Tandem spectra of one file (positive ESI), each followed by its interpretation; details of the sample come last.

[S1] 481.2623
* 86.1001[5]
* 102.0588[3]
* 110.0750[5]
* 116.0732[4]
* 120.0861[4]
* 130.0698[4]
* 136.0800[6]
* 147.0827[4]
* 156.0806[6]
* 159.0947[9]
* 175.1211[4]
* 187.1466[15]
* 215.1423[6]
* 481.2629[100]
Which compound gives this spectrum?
No formula scored well. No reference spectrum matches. RT 205 s.

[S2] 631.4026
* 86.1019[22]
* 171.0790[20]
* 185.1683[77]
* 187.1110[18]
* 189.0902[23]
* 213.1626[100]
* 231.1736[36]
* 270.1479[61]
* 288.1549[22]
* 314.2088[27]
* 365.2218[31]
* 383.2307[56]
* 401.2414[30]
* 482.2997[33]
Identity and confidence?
No formula scored well. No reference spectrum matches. RT 226 s.

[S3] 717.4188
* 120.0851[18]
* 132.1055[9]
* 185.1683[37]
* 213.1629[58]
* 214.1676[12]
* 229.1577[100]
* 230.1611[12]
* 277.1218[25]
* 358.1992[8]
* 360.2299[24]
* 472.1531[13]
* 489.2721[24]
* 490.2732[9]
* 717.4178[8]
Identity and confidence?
Likely formula C36H56N6O9 ([M+H]+, ion C36H57N6O9+). This scan alone may not settle the call. Confidence 0.90. RT 256 s.
Peak assignments: m/z 185.1683 C10H21N2O+ | m/z 213.1629 C11H21N2O2+ | m/z 229.1577 C11H21N2O3+ | m/z 717.4178 C36H57N6O9+ precursor

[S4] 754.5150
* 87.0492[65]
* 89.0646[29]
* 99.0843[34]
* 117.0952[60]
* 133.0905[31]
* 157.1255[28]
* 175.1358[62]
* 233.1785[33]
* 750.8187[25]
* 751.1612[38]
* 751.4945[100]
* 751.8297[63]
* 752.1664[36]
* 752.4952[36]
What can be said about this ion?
No formula scored well. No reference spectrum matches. RT 585 s.

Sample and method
Organism: Mus musculus
Mass spectrometer: impact
Run details: health: healthy; extract: 50% methanol; infection phase: post; latitude and longitude as deposited: 32.84 N, 117.26 W; method: LC-MS C18 positive ESI, maXis Impact; treatment: uninfected control; material: feces; time: day 10 post-infection
